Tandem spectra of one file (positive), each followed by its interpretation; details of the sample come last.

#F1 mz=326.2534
99.081, 43 <C6H11O+>; 103.039, 95 <C4H7O3+>; 103.076, 66 <C5H11O2+>; 115.076, 83 <C6H11O2+>; 116.071, 59 <C5H10NO2+>; 117.055, 615 <C5H9O3+>; 117.091, 999 <C6H13O2+>; 126.091, 74 <C7H12NO+>; 131.070, 515 <C6H11O3+>; 145.086, 99 <C7H13O3+>; 160.097, 146 <C7H14NO3+>; 175.133, 312 <C9H19O3+>; 193.143, 65 <C9H21O4+>; 233.175, 59 <C12H25O4+ (C3H11NO2 lost)>; 291.123, 67; 309.135, 53; 309.192, 53; 309.226, 401
-> Tentative composition C15H36NO6+. Eluted at 5.3 min.

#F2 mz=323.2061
103.076, 146 <C5H11O2+>; 117.091, 152 <C6H13O2+>; 131.070, 999 <C6H11O3+>
-> Likely formula C15H30O7 ([M+H]+, ion C15H31O7+). Eluted at 5.4 min.

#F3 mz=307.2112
75.045, 148 <C3H7O2+>; 97.065, 352 <C6H9O+>; 115.076, 999 <C6H11O2+>; 117.091, 176 <C6H13O2+>; 133.086, 94 <C6H13O3+>; 144.065, 42; 289.144, 58; 307.207, 129
-> Likely formula C15H30O6 ([M+H]+, ion C15H31O6+). Eluted at 5.5 min.

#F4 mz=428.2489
89.060, 159 <C4H9O2+>; 101.060, 61 <C5H9O2+>; 103.039, 95 <C4H7O3+>; 103.076, 110 <C5H11O2+>; 117.055, 999 <C5H9O3+>; 131.070, 560 <C6H11O3+>; 133.086, 60 <C6H13O3+>; 147.101, 44 <C7H15O3+>; 161.081, 59 <C7H13O4+>; 330.264, 47; 393.153, 66; 428.245, 41 <C18H38NO10+ (precursor)>
-> Likely formula C18H34O10 ([M+NH4]+, ion C18H38NO10+). Eluted at 5.5 min.
Ranked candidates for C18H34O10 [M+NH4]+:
CCOC(=O)COCCOCCOCCOCCOCCOCC(=O)OCC: 0.23
COC(=O)CCOCCOCCOCCOCCOCCOCCC(=O)OC: 0.08
O=CCOCCOCCOCCOCCOCCOCCOCCOCC=O: 0.06
CCOC(=O)CCOCCOCCOCCOCCOCCOCC(=O)OC: 0.03
something else: 0.60

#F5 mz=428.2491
89.060, 117 <C4H9O2+>; 101.060, 49 <C5H9O2+>; 103.039, 159 <C4H7O3+>; 103.076, 58 <C5H11O2+>; 117.055, 999 <C5H9O3+>; 127.075, 44 <C7H11O2+>; 131.070, 269 <C6H11O3+>; 133.086, 55 <C6H13O3+>; 141.091, 246 <C8H13O2+>; 161.081, 89 <C7H13O4+>; 393.153, 56
-> Likely formula C18H34O10 ([M+NH4]+, ion C18H38NO10+). Eluted at 5.6 min.
Ranked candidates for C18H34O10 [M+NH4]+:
CCOC(=O)COCCOCCOCCOCCOCCOCC(=O)OCC: 0.22
COC(=O)CCOCCOCCOCCOCCOCCOCCC(=O)OC: 0.08
O=CCOCCOCCOCCOCCOCCOCCOCCOCC=O: 0.06
CCOC(=O)CCOCCOCCOCCOCCOCCOCC(=O)OC: 0.03
something else: 0.61

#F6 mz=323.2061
97.065, 50 <C6H9O+>; 103.076, 163 <C5H11O2+>; 115.076, 202 <C6H11O2+>; 116.079, 114; 117.091, 70 <C6H13O2+>; 131.070, 999 <C6H11O3+>
-> Likely formula C15H30O7 ([M+H]+, ion C15H31O7+). Eluted at 5.6 min.

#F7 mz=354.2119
103.076, 146 <C5H11O2+>; 117.091, 73 <C6H13O2+>; 130.025, 104; 131.070, 999 <C6H11O3+>; 189.112, 42 <C9H17O4+>; 253.079, 86; 354.214, 247 <C15H32NO8+ (precursor)>
-> Likely formula C15H28O8 ([M+NH4]+, ion C15H32NO8+). This scan alone may not settle the call. Eluted at 5.6 min.

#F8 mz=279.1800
87.045, 215 <C4H7O2+>; 105.055, 52 <C4H9O3+>; 117.091, 134 <C6H13O2+>; 131.070, 51 <C6H11O3+>; 145.086, 999 <C7H13O3+>
-> Likely formula C13H26O6 ([M+H]+, ion C13H27O6+). This scan alone may not settle the call. Eluted at 5.6 min.

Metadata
Source given for the study: environmental samples
Instrument: Q Exactive
Study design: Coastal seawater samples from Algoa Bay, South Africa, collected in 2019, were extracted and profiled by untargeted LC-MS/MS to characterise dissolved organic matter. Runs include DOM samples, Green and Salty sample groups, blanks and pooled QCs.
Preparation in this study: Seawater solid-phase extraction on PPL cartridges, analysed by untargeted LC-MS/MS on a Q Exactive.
Material: coastal sea water DOM
Extract: PPL solid-phase extraction
Title: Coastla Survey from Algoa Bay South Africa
Keywords: DOM, South Africa, Algoa Bay, Environmental Metabolomics, NTS
Repository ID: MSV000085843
